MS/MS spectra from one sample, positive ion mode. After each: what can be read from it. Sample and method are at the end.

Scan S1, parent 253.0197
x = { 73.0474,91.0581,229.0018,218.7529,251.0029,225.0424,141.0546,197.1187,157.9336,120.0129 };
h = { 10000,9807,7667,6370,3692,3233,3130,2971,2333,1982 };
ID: Likely iron adduct ion: FeC7H17O4S+. Estimated probability 0.92. It comes off at 17.4 min.

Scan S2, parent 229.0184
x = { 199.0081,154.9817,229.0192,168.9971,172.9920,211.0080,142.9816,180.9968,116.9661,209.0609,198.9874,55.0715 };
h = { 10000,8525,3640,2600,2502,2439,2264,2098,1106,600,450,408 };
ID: Losses from the precursor: H2O to 211.0080, CH2O to 199.0081, C2H4O2 to 168.9971. It comes off at 17.1 min.

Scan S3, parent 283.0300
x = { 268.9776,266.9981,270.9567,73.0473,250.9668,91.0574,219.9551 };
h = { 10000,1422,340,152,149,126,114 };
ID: Reads as inorganic or metal-containing ion. Estimated probability 0.80. It comes off at 17.2 min.

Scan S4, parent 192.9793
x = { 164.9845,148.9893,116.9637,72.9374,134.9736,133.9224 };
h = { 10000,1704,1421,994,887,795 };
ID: Reads as inorganic or metal-containing ion. Estimated probability 0.80. It comes off at 17.2 min.

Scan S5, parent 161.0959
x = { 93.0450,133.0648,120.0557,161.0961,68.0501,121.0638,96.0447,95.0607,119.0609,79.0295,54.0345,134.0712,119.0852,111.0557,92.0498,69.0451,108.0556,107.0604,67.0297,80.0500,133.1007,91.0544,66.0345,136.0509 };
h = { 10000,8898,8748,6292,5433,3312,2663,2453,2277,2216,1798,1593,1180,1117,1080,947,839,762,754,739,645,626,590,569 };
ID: Best ion formula, uncertain: C11H13O+. It comes off at 16.9 min.

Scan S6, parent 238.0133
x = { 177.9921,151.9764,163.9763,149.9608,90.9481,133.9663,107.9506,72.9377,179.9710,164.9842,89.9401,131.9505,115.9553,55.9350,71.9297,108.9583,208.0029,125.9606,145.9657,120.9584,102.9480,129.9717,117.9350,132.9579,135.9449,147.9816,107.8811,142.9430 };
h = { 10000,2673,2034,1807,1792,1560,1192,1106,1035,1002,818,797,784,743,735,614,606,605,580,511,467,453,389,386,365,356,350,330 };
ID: Reads as inorganic or metal-containing ion. Estimated probability 0.80. It comes off at 15.9 min.

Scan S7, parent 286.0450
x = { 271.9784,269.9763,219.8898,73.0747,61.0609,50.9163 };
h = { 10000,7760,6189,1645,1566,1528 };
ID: Reads as inorganic or metal-containing ion. Estimated probability 0.80. It comes off at 16.2 min.

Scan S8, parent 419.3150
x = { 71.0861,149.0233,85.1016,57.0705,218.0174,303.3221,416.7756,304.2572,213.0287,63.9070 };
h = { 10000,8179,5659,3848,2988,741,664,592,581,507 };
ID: Tentative formulas, best first: C26H43O4+ (score 0.85, explains 52%). The first would be C26H42O4 as [M+H]+. Under C26H43O4+: main product ions: 149.0233 C8H5O3+, 85.1016 C6H13+, 71.0861 C5H11+, 57.0705 C4H9+. It comes off at 16.2 min.

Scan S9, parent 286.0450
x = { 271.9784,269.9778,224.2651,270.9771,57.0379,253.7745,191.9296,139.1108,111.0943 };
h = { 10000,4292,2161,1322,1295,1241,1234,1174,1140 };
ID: Reads as inorganic or metal-containing ion. This scan alone may not settle the call. Estimated probability 0.78. It comes off at 16.8 min.

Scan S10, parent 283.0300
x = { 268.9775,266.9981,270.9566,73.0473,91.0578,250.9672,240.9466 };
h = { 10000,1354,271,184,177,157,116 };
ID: Reads as inorganic or metal-containing ion. Estimated probability 0.80. It comes off at 16.9 min.

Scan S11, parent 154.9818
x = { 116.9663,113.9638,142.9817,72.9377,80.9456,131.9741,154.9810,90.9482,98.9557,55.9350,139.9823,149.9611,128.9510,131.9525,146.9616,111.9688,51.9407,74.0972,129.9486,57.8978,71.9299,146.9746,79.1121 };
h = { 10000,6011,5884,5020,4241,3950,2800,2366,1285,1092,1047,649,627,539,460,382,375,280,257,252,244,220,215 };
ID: Reads as inorganic or metal-containing ion. Estimated probability 0.80. It comes off at 15.9 min.

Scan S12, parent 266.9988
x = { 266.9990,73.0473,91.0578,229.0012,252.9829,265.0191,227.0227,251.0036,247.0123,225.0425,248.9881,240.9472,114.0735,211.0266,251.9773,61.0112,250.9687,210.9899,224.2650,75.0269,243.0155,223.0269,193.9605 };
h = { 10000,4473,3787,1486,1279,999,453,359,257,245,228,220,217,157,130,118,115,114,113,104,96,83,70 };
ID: Reads as metal adduct ion. Estimated probability 0.59. It comes off at 16.0 min.

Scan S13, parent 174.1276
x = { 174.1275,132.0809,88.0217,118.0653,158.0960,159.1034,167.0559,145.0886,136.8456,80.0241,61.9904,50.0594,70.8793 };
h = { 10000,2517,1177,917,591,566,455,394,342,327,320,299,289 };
ion = ["C12H16N+ (precursor)","C9H10N+ (C3H6 lost)","","C8H8N+ (C4H8 lost)","C11H12N+ (CH4 lost)","","","C10H11N+•","","","","",""]
ID: Likely 2,2,4-Trimethyl-1,2-dihydroquinoline, CC1=CC(C)(C)Nc2ccccc21 (C12H15N, [M+H]+). Estimated probability 0.82. It comes off at 17.2 min.
Structure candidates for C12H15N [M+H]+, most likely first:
- 2,2,4-Trimethyl-1,2-dihydroquinoline, CC1=CC(C)(C)Nc2ccccc21: 82%
- other: 18%

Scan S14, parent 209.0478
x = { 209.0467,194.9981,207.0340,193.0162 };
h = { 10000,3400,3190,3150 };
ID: Reads as siloxane background ion. This scan alone may not settle the call. Estimated probability 0.93. It comes off at 16.9 min.

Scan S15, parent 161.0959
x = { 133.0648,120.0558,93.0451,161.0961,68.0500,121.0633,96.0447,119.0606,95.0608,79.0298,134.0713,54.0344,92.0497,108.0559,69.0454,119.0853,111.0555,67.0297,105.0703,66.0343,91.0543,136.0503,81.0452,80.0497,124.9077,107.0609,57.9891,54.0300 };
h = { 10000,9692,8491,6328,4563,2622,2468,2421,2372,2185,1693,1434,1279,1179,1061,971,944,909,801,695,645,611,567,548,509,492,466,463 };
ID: Best ion formula, uncertain: C11H13O+. It comes off at 16.6 min.

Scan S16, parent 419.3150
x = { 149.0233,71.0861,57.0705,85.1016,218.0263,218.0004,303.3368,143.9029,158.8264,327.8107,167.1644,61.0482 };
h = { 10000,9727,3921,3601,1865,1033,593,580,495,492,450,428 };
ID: By mass alone: 149.0233 C8H5O3+, 85.1016 C6H13+, 71.0861 C5H11+. Commonly read as 149.0233 (phthalate), though other structures fit. It comes off at 16.7 min.

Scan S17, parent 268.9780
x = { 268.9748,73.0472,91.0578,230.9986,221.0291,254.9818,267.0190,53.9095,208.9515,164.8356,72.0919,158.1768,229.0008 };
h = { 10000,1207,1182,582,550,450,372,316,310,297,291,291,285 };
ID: Reads as metal adduct ion. This scan alone may not settle the call. Estimated probability 0.95. It comes off at 16.0 min.

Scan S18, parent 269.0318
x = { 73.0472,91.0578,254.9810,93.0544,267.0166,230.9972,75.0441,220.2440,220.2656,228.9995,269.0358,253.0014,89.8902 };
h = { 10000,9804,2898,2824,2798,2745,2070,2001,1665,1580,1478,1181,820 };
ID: By mass alone: 93.0544 C3H9O3+, 75.0441 C3H7O2+. It comes off at 16.9 min.

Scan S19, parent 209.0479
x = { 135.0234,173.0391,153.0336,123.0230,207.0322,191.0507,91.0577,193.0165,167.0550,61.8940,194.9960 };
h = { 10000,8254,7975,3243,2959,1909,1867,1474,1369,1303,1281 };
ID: Likely calcium adduct ion: CaC9H13O3+. Estimated probability 0.54. It comes off at 17.2 min.

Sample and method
Organism or sample type: Synechococcus elongatus
MS platform: Q Exactive HF
Preparation in this study: Cells extracted with 20% or 80% methanol; analysed by LC-MS/MS on a Q Exactive HF.
Sample: extract: 80% methanol; genotype: cutA knockout; strain: PCC 7942
Study: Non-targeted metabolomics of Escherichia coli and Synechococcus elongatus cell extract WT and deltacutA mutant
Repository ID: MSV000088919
